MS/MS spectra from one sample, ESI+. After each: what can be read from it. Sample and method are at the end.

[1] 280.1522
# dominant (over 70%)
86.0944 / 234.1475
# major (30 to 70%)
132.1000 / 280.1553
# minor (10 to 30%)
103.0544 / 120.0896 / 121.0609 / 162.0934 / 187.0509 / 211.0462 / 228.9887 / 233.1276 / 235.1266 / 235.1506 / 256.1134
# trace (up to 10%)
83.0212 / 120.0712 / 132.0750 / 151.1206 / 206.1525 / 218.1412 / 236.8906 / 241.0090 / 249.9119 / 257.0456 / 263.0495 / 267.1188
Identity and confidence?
Ion formula C15H22NO4+; adduct and structure open. This scan alone may not settle the call. Much of the strong signal is not assigned to this ion. RT = 3.1 min

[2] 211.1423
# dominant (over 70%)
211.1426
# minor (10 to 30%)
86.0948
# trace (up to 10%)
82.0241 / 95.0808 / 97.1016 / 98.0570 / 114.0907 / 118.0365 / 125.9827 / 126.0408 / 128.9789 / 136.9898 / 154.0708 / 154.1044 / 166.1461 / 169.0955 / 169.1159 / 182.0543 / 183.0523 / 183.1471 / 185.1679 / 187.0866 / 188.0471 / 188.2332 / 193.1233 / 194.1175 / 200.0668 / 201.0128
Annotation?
Ion formula C11H19N2O2+; adduct and structure open. This scan alone may not settle the call. RT = 3.1 min

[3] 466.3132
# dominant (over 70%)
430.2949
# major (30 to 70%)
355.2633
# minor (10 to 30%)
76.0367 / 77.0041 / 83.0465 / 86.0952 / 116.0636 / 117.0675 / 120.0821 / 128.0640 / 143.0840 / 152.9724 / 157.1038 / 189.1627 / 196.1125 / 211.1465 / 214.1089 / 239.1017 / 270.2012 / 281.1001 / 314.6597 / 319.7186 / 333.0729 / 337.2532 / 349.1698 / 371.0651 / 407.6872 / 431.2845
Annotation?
Ion formula C26H44NO6+; adduct and structure open. This scan alone may not settle the call. RT = 3.1 min

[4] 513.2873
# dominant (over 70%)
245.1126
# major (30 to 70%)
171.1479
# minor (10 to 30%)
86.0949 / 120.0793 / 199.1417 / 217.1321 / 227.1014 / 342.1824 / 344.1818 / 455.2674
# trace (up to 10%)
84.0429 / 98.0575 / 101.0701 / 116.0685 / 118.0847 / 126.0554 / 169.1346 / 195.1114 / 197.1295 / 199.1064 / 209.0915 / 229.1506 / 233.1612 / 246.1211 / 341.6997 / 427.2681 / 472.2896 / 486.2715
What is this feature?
By mass alone: 118.0847 C5H12NO2+, 101.0701 C4H9N2O+. RT = 2.7 min

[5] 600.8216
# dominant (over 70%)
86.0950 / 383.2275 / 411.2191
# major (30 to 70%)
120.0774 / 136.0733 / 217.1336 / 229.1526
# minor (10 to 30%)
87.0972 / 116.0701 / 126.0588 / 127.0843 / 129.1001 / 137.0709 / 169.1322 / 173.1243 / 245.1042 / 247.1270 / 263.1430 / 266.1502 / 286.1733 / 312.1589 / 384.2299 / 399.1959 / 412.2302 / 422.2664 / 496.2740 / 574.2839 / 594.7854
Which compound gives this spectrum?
By mass alone: 116.0701 C5H10NO2+, 86.0950 C5H12N+. Possible markers: 86.0950 (leucine or isoleucine immonium). RT = 3.0 min

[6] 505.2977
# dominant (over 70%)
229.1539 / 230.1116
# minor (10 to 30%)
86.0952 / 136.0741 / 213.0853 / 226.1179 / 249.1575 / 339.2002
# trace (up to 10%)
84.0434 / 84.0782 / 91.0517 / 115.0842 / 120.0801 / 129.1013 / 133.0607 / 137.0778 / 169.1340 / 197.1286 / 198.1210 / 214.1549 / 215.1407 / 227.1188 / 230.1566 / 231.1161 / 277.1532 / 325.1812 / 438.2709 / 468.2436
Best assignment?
C26H41N4O6+; most likely C26H40N4O6 as [M+H]+. No structure assigned. Estimated probability 0.87. RT = 2.6 min.
Fragment ions: m/z 84.0434 C4H6NO+; m/z 86.0952 C5H12N+; m/z 120.0801 C8H10N+; m/z 129.1013 C6H13N2O+; m/z 133.0607 C4H9N2O3+; m/z 169.1340 C9H17N2O+; m/z 197.1286 C10H17N2O2+; m/z 213.0853 C9H13N2O4+; m/z 214.1549 C10H20N3O2+; m/z 226.1179 C10H16N3O3+; m/z 229.1539 C11H21N2O3+; m/z 230.1116 C9H16N3O4+; m/z 249.1575 C14H21N2O2+; m/z 339.2002 C16H27N4O4+

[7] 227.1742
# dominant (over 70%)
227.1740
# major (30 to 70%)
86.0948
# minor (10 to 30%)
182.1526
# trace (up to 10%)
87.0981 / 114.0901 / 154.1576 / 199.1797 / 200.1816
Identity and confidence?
Ion formula C12H23N2O2+; adduct and structure open. Estimated probability 1.00. RT = 2.8 min.
Fragment ions: m/z 114.0901 C6H12NO+; m/z 154.1576 C10H20N+ loss of C2H3NO2; m/z 182.1526 C11H20NO+ loss of CH3NO; m/z 199.1797 C11H23N2O+ loss of CO; m/z 227.1740 C12H23N2O2+ (precursor)

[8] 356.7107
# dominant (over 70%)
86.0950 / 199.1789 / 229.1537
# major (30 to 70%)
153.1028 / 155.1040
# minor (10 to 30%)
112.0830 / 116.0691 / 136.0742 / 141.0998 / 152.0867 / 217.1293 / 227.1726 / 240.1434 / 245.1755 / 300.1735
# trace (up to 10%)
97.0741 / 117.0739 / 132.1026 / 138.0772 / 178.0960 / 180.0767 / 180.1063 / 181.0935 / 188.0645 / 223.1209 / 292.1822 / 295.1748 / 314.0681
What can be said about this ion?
By mass alone: 153.1028 C8H13N2O+, 132.1026 C6H14NO2+, 116.0691 C5H10NO2+, 86.0950 C5H12N+. Possible markers: 86.0950 (leucine or isoleucine immonium). RT = 2.6 min

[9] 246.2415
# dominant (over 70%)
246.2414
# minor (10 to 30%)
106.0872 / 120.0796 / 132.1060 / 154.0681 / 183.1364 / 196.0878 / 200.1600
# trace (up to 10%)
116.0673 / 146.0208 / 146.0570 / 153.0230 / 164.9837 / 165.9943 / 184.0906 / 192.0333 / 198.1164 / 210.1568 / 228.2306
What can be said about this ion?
Ion formula C14H32NO2+; adduct and structure open. This scan alone may not settle the call. RT = 3.0 min

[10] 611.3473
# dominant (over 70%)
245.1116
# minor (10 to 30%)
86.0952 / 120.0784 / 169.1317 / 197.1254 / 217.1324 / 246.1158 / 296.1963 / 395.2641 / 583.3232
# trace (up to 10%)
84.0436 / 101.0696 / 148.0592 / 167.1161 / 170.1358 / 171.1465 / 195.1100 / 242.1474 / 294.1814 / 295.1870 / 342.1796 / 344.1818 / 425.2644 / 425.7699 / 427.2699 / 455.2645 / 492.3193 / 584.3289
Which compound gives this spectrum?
By mass alone: 101.0696 C4H9N2O+, 86.0952 C5H12N+. Possible markers: 86.0952 (leucine or isoleucine immonium). RT = 2.8 min

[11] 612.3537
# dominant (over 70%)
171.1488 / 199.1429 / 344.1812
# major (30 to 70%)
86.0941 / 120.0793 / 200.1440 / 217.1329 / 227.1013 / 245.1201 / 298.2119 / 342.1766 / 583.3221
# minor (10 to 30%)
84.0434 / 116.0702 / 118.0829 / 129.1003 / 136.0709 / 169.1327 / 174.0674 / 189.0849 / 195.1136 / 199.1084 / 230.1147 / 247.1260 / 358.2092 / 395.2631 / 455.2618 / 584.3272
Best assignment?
By mass alone: 116.0702 C5H10NO2+. RT = 2.8 min

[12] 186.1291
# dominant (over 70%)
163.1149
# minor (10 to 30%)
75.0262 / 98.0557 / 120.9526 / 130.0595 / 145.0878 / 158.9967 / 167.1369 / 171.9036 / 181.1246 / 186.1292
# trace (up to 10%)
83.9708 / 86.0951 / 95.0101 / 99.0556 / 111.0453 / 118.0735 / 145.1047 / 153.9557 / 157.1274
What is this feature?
By mass alone: 86.0951 C5H12N+. RT = 3.0 min

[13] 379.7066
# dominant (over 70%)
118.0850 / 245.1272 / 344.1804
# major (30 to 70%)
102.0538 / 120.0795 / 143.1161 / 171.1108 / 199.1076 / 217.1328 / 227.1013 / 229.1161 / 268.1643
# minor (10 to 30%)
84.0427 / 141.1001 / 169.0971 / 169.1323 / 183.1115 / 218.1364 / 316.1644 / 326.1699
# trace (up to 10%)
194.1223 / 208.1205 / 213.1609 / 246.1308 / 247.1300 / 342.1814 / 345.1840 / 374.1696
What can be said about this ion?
By mass alone: 118.0850 C5H12NO2+, 102.0538 C4H8NO2+. RT = 2.6 min

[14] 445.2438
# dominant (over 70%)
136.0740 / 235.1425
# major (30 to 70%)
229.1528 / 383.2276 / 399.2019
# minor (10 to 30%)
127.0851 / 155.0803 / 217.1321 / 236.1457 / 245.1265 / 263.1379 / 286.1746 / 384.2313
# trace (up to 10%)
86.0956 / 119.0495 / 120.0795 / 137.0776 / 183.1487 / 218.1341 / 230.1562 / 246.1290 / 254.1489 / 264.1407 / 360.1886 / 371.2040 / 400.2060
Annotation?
Precursor loses C2H6O to 399.2019. By mass alone: 86.0956 C5H12N+. RT = 2.8 min

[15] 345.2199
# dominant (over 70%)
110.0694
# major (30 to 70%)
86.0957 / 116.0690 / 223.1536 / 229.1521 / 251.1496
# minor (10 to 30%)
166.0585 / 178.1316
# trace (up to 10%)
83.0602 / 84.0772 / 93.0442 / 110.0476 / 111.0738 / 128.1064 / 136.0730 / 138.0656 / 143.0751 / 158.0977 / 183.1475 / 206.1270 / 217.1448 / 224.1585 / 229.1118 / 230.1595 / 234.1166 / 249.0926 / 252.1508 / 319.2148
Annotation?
Likely magnesium adduct ion: MgC13H34N2O5Na+. Estimated probability 0.51. RT = 2.6 min

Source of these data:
Source given for the study: Homo sapiens
MS platform: maXis
Material: culture supernatant
Method: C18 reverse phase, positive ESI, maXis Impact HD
Extract: SPE, 100% methanol elution
Medium: reinforced clostridial medium
Setting: anaerobic
Strain: Propionibacterium acnes HL056PA1
Study: HMP cultures full set
Accession: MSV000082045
